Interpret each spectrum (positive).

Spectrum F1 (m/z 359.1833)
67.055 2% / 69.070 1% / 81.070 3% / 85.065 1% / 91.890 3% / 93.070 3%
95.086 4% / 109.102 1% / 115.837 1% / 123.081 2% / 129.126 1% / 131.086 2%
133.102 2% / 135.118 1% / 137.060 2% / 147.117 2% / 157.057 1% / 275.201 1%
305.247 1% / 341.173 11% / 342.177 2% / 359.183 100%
Tentative composition C19H28NaO5+. tR 258 s.
Annotated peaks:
  67.055: C5H7+
  69.070: C5H9+
  81.070: C6H9+
  85.065: C5H9O+
  93.070: C7H9+
  95.086: C7H11+
  109.102: C8H13+
  123.081: C8H11O+
  131.086: C10H11+
  133.102: C10H13+
  135.118: C10H15+
  137.060: C8H9O2+
  147.117: C11H15+
  275.201: C18H27O2+ loss of CHNaO3
  341.173: C19H26NaO4+ loss of H2O
  359.183: C19H28NaO5+ (precursor)

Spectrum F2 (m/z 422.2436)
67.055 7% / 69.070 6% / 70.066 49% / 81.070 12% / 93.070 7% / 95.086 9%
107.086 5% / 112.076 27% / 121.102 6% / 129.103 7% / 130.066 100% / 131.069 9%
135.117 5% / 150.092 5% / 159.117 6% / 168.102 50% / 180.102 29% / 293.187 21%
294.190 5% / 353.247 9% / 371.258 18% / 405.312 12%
C25H32N3O3+; most likely C25H31N3O3 as [M+H]+. No structure assigned. A better scan would help confirm this. tR 257 s.
Annotated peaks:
  67.055: C5H7+
  69.070: C5H9+
  70.066: C4H8N+
  81.070: C6H9+
  93.070: C7H9+
  95.086: C7H11+
  107.086: C8H11+
  112.076: C6H10NO+
  121.102: C9H13+
  129.103: C6H13N2O+
  130.066: C9H8N+
  135.117: C10H15+
  150.092: C9H12NO+
  159.117: C12H15+
  168.102: C9H14NO2+
  180.102: C10H14NO2+
  293.187: C16H25N2O3+

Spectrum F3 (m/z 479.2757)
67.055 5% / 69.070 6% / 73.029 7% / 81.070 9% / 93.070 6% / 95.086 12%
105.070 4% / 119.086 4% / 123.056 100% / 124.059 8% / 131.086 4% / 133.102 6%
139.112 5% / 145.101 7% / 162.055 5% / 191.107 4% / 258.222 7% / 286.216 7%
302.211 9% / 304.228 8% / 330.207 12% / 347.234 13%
Tentative composition C25H39N2O7+. tR 258 s.
Annotated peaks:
  67.055: C5H7+
  69.070: C5H9+
  73.029: C3H5O2+
  81.070: C6H9+
  93.070: C7H9+
  95.086: C7H11+
  105.070: C8H9+
  119.086: C9H11+
  123.056: C6H7N2O+
  131.086: C10H11+
  133.102: C10H13+
  139.112: C9H15O+
  145.101: C11H13+
  162.055: C9H8NO2+
  191.107: C12H15O2+
  258.222: C18H28N+
  286.216: C19H28NO+
  302.211: C19H28NO2+
  304.228: C19H30NO2+
  330.207: C20H28NO3+
  347.234: C20H31N2O3+

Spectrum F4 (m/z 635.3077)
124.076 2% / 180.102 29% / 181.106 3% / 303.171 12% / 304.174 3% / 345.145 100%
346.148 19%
C34H43N4O8+; most likely C34H42N4O8 as [M+H]+. No structure assigned. tR 252 s.
Annotated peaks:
  180.102: C10H14NO2+
  303.171: C17H23N2O3+
  345.145: C18H21N2O5+

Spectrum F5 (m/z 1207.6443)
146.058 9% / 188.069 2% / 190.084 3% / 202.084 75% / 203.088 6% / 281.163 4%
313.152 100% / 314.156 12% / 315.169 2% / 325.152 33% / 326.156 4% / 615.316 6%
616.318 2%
Tentative composition C66H88N8NaO12+. tR 265 s.
Possible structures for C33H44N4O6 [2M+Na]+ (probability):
  0.30 Urobilinogen, CCC1=C(C)C(Cc2[nH]c(Cc3[nH]c(CC4NC(=O)C(C)=C4CC)c(C)c3CCC(=O)O)c(CCC(=O)O)c2C)NC1=O
  0.70 not listed
Annotated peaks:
  146.058: C7H9NNaO+

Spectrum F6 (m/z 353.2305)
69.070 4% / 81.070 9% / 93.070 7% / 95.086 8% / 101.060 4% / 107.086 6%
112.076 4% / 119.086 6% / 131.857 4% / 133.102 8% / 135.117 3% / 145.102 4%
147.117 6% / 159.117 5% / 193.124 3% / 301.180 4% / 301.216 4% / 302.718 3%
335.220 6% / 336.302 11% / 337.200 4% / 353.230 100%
Tentative composition C18H34NaO5+. A better scan would help confirm this. tR 257 s.
Annotated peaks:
  69.070: C5H9+
  81.070: C6H9+
  93.070: C7H9+
  95.086: C7H11+
  101.060: C5H9O2+
  107.086: C8H11+
  119.086: C9H11+
  133.102: C10H13+
  135.117: C10H15+
  145.102: C11H13+
  147.117: C11H15+
  159.117: C12H15+
  193.124: C12H17O2+
  335.220: C18H32NaO4+ loss of H2O
  337.200: C17H30NaO5+ loss of CH4
  353.230: C18H34NaO5+ (precursor)

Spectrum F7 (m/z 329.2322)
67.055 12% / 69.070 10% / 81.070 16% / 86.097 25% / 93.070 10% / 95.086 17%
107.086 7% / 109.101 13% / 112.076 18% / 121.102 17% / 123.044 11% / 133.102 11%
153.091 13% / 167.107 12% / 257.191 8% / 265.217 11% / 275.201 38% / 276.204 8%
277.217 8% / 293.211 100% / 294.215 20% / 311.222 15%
Mass differences fit H2O to 311.222, 2 H2O to 293.211, 3 H2O to 275.201, CH2O2 + H2O to 265.217. Small ions: 167.107 C10H15O2+, 133.102 C10H13+, 123.044 C7H7O2+, 121.102 C9H13+, 112.076 C6H10NO+, 109.101 C8H13+, 107.086 C8H11+, 95.086 C7H11+, 93.070 C7H9+, 86.097 C5H12N+, 81.070 C6H9+, 69.070 C5H9+, 67.055 C5H7+. Commonly read as 86.097 (leucine or isoleucine immonium), though other structures fit. tR 270 s.

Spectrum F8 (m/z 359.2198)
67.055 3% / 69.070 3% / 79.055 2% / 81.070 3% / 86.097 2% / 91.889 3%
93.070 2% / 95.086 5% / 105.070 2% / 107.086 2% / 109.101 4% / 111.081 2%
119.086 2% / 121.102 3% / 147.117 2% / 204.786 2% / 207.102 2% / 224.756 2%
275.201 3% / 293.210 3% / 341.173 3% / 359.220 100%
Small ions: 147.117 C11H15+, 121.102 C9H13+, 119.086 C9H11+, 111.081 C7H11O+, 109.101 C8H13+, 107.086 C8H11+, 105.070 C8H9+, 95.086 C7H11+, 93.070 C7H9+, 86.097 C5H12N+, 81.070 C6H9+, 79.055 C6H7+, 69.070 C5H9+, 67.055 C5H7+. Commonly read as 86.097 (leucine or isoleucine immonium), though other structures fit. tR 256 s.

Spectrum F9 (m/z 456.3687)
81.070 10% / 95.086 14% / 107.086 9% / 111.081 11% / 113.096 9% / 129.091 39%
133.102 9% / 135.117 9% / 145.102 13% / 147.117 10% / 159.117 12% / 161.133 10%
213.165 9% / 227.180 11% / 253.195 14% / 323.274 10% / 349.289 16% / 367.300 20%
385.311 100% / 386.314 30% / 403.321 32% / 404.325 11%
Tentatively CC(O)C(O)CCC(C)C1CCC2C3C(O)CC4CC(O)CCC4(C)C3CC(O)C12C or a related isomer (C26H46O5, [M+NH4]+). tR 249 s.
Possible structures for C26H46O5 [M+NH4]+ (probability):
  0.22 CC(O)C(O)CCC(C)C1CCC2C3C(O)CC4CC(O)CCC4(C)C3CC(O)C12C
  0.13 CC(CCC(O)CCO)C1CCC2C3C(O)CC4CC(O)CCC4(C)C3CC(O)C12C
  0.65 not listed
Annotated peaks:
  81.070: C6H9+
  95.086: C7H11+
  107.086: C8H11+
  111.081: C7H11O+
  113.096: C7H13O+
  129.091: C7H13O2+
  133.102: C10H13+
  135.117: C10H15+
  145.102: C11H13+
  147.117: C11H15+
  159.117: C12H15+
  161.133: C12H17+
  213.165: C16H21+
  227.180: C17H23+
  323.274: C24H35+
  367.300: C26H39O+ loss of H11NO4
  385.311: C26H41O2+ loss of H9NO3
  403.321: C26H43O3+ loss of 2 H2O + NH3

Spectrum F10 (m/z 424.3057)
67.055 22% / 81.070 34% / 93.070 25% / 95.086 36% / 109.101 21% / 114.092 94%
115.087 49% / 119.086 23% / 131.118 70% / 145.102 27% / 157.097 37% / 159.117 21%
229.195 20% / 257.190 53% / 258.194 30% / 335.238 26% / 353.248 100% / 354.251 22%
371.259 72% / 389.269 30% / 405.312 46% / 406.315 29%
The ion is C24H42NO5+. A better scan would help confirm this. tR 250 s.
Annotated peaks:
  67.055: C5H7+
  81.070: C6H9+
  93.070: C7H9+
  95.086: C7H11+
  109.101: C8H13+
  119.086: C9H11+
  145.102: C11H13+
  159.117: C12H15+
  229.195: C17H25+
  335.238: C24H31O+ loss of H11NO4
  353.248: C24H33O2+ loss of H9NO3
  371.259: C24H35O3+ loss of 2 H2O + NH3
  389.269: C24H37O4+ loss of H2O + NH3

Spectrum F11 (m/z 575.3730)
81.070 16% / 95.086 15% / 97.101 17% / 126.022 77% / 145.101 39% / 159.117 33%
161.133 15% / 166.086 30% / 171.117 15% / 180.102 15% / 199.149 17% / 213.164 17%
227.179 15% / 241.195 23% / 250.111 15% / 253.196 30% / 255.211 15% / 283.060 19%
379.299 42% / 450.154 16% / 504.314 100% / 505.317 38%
Tentatively CC(CCCC(C)C1CCC2C3C(O)CC4CC(O)CCC4(C)C3CC(O)C12C)C(=O)NCCS(=O)(=O)O or a related isomer (C29H51NO7S, [M+NH4]+). tR 247 s.
Possible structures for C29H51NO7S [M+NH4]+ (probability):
  0.26 CC(CCCC(C)C1CCC2C3C(O)CC4CC(O)CCC4(C)C3CC(O)C12C)C(=O)NCCS(=O)(=O)O
  0.03 CC(CCCC(C)C1CCC2C3C(O)CC4CC(O)CC(O)C4(C)C3CCC12C)C(=O)NCCS(=O)(=O)O
  0.71 not listed
Annotated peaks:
  81.070: C6H9+
  95.086: C7H11+
  97.101: C7H13+
  126.022: C2H8NO3S+
  145.101: C11H13+
  159.117: C12H15+
  161.133: C12H17+
  166.086: C9H12NO2+
  171.117: C13H15+
  180.102: C10H14NO2+
  199.149: C15H19+
  213.164: C16H21+
  227.179: C17H23+
  241.195: C18H25+
  250.111: C10H20NO4S+
  253.196: C19H25+
  255.211: C19H27+
  504.314: C29H46NO4S+ loss of H9NO3

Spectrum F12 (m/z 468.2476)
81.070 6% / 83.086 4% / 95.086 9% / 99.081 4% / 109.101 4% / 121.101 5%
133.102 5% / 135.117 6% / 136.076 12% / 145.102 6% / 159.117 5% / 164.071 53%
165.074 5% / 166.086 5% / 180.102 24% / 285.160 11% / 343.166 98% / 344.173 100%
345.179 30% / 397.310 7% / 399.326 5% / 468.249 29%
Small ions: 159.117 C12H15+, 145.102 C11H13+, 136.076 C8H10NO+, 135.117 C10H15+, 95.086 C7H11+, 81.070 C6H9+. tR 265 s.

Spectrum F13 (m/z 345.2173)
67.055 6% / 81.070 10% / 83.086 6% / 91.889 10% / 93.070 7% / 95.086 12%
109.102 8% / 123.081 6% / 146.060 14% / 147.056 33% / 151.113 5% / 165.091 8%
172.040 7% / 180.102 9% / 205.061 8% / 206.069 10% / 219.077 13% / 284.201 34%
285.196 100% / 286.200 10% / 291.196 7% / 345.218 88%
C20H29N2O3+; most likely C20H28N2O3 as [M+H]+. No structure assigned. A better scan would help confirm this. tR 263 s.
Annotated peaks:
  67.055: C5H7+
  81.070: C6H9+
  83.086: C6H11+
  93.070: C7H9+
  95.086: C7H11+
  109.102: C8H13+
  123.081: C8H11O+
  146.060: C9H8NO+
  147.056: C8H7N2O+
  151.113: C10H15O+
  165.091: C10H13O2+
  172.040: C10H6NO2+
  180.102: C10H14NO2+
  205.061: C10H9N2O3+
  219.077: C11H11N2O3+
  284.201: C19H26NO+ loss of CH3NO2
  285.196: C18H25N2O+ loss of C2H4O2
  291.196: C18H27O3+ loss of C2H2N2
  345.218: C20H29N2O3+ (precursor)

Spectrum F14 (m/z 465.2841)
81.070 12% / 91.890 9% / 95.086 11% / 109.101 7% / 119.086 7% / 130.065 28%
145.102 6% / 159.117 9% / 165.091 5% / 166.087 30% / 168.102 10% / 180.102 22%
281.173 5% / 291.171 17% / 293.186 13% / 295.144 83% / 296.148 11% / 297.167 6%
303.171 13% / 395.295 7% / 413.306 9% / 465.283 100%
Tentative composition C24H42NaO7+. This ion alone may not settle the call. Some main peaks are unassigned, so the spectrum may be mixed. tR 254 s.

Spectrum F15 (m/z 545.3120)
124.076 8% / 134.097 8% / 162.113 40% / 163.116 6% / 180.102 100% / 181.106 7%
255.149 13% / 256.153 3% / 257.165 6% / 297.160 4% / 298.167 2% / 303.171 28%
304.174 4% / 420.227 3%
Tentative composition C32H41N4O4+. tR 261 s.
Annotated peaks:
  124.076: C7H10NO+
  134.097: C9H12N+
  162.113: C7H16NO3+
  180.102: C10H14NO2+
  255.149: C16H19N2O+
  257.165: C16H21N2O+
  297.160: C18H21N2O2+
  303.171: C17H23N2O3+

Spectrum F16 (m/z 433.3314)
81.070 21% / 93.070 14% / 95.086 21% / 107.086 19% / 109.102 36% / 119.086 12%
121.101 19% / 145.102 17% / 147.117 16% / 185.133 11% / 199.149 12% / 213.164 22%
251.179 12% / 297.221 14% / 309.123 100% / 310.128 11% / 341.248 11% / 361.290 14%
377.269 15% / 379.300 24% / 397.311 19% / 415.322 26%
The ion is C27H45O4+. tR 247 s.
Annotated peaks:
  81.070: C6H9+
  93.070: C7H9+
  95.086: C7H11+
  107.086: C8H11+
  109.102: C8H13+
  119.086: C9H11+
  121.101: C9H13+
  145.102: C11H13+
  147.117: C11H15+
  185.133: C14H17+
  199.149: C15H19+
  213.164: C16H21+
  361.290: C27H37+ loss of H8O4
  377.269: C23H37O4+ loss of C4H8
  379.300: C27H39O+ loss of 3 H2O
  397.311: C27H41O2+ loss of 2 H2O
  415.322: C27H43O3+ loss of H2O

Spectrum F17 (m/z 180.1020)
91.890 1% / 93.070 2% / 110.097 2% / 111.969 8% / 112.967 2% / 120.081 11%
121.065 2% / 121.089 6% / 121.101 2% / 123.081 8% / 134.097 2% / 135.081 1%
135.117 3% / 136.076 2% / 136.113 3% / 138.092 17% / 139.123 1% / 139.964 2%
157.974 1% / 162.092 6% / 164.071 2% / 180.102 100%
The ion is C10H14NO2+. A better scan would help confirm this. tR 264 s.
Annotated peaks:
  93.070: C7H9+ loss of C3H5NO2
  110.097: C7H12N+ loss of C3H2O2
  120.081: C8H10N+ loss of C2H4O2
  121.065: C8H9O+ loss of C2H5NO
  121.089: C8H11N+•
  121.101: C9H13+ loss of CHNO2
  123.081: C8H11O+ loss of C2H3NO
  134.097: C9H12N+ loss of CH2O2
  135.081: C9H11O+ loss of CH3NO
  136.076: C8H10NO+ loss of C2H4O
  136.113: C9H14N+ loss of CO2
  138.092: C8H12NO+ loss of C2H2O
  162.092: C10H12NO+ loss of H2O
  164.071: C9H10NO2+ loss of CH4
  180.102: C10H14NO2+ (precursor)

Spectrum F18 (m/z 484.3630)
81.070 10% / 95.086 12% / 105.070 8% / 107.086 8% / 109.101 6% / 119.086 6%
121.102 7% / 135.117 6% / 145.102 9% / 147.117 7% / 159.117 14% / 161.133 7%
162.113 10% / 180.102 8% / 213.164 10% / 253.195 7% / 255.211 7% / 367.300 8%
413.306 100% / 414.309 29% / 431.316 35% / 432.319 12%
C27H50NO6+; most likely C27H46O6 as [M+NH4]+. No structure assigned. Class: Steroids and steroid derivatives. tR 269 s.
Possible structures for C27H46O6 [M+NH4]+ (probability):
  0.16 CC(CCC(O)C(C)C(=O)O)C1CCC2C3C(O)CC4CC(O)CCC4(C)C3CC(O)C12C
  0.15 CC(CCCC(CO)C(=O)O)C1CCC2C3C(O)CC4CC(O)CCC4(C)C3CC(O)C12C
  0.09 CC(CC(O)CC(C)C1CCC2C3C(O)CC4CC(O)CCC4(C)C3CC(O)C12C)C(=O)O
  0.04 CC(CCCC(C)C1CCC2C3C(O)C(O)C4CC(O)CCC4(C)C3CC(O)C12C)C(=O)O
  0.03 CC(CCC(O)C(C)C1CCC2C3C(O)CC4CC(O)CCC4(C)C3CC(O)C12C)C(=O)O
  0.53 not listed
Annotated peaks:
  81.070: C6H9+
  95.086: C7H11+
  105.070: C8H9+
  107.086: C8H11+
  109.101: C8H13+
  119.086: C9H11+
  121.102: C9H13+
  135.117: C10H15+
  145.102: C11H13+
  147.117: C11H15+
  159.117: C12H15+
  161.133: C12H17+
  162.113: C7H16NO3+
  180.102: C10H14NO2+
  213.164: C16H21+
  253.195: C19H25+
  255.211: C19H27+
  367.300: C26H39O+
  413.306: C27H41O3+ loss of H9NO3
  431.316: C27H43O4+ loss of 2 H2O + NH3

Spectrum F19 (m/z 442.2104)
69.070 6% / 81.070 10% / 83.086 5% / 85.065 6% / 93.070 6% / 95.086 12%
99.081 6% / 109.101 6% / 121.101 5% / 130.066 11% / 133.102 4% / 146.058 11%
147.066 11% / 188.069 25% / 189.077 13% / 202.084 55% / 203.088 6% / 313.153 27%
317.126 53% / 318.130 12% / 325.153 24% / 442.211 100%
C25H29N3NaO3+; most likely C25H29N3O3 as [M+Na]+. No structure assigned. tR 251 s.
Annotated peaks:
  69.070: C5H9+
  81.070: C6H9+
  83.086: C6H11+
  85.065: C5H9O+
  93.070: C7H9+
  95.086: C7H11+
  99.081: C6H11O+
  109.101: C8H13+
  121.101: C9H13+
  130.066: C9H8N+
  133.102: C10H13+
  146.058: C7H9NNaO+
  188.069: C9H11NNaO2+
  189.077: C9H12NNaO2+•
  202.084: C10H13NNaO2+
  313.153: C16H22N2NaO3+
  317.126: C18H18N2NaO2+
  325.153: C17H22N2NaO3+
  442.211: C25H29N3NaO3+ (precursor)

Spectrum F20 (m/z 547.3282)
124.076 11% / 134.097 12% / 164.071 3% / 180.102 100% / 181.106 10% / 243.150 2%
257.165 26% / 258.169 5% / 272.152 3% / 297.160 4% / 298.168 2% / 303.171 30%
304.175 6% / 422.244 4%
Tentative composition C32H43N4O4+. tR 254 s.
Annotated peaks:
  124.076: C7H10NO+
  134.097: C9H12N+
  180.102: C10H14NO2+
  257.165: C16H21N2O+
  303.171: C17H23N2O3+
  422.244: C25H32N3O3+

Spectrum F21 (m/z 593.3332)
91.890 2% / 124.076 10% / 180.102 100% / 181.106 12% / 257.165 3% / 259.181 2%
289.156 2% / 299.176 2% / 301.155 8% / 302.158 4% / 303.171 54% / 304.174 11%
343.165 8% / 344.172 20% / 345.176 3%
Tentatively Urobilinogen, CCC1=C(C)C(Cc2[nH]c(Cc3[nH]c(CC4NC(=O)C(C)=C4CC)c(C)c3CCC(=O)O)c(CCC(=O)O)c2C)NC1=O (C33H44N4O6, [M+H]+). tR 255 s.
Possible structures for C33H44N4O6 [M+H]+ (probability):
  0.63 Urobilinogen, CCC1=C(C)C(Cc2[nH]c(Cc3[nH]c(CC4NC(=O)C(C)=C4CC)c(C)c3CCC(=O)O)c(CCC(=O)O)c2C)NC1=O
  0.06 CCC1=C(C)C(Cc2[nH]c(Cc3[nH]c(CC4NC(=O)C(CC)=C4C)c(C)c3CCC(=O)O)c(CCC(=O)O)c2C)NC1=O
  0.31 not listed
Annotated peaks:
  124.076: C7H10NO+
  180.102: C10H14NO2+
  301.155: C17H21N2O3+
  303.171: C17H23N2O3+

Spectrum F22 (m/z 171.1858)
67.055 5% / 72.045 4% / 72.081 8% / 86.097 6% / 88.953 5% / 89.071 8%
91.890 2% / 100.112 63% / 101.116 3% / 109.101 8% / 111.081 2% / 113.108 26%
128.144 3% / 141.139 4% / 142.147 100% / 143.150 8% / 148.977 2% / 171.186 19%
C10H23N2+; most likely C10H22N2 as [M+H]+. No structure assigned. tR 249 s.
Possible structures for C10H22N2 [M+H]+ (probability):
  0.17 N,N,N',N'-tetraethylethene-1,2-diamine, CCN(C=CN(CC)CC)CC
  0.83 not listed
Annotated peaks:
  67.055: C5H7+
  72.081: C4H10N+ loss of C6H13N
  86.097: C5H12N+ loss of C5H11N
  100.112: C6H14N+ loss of C4H9N
  113.108: C6H13N2+ loss of C4H10
  171.186: C10H23N2+ (precursor)

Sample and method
Species: Homo sapiens
MS platform: Q Exactive
Preparation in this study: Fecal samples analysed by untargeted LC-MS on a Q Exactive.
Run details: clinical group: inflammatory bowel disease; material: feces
Dataset: IBD Stool Samples Metabolomics
Accession: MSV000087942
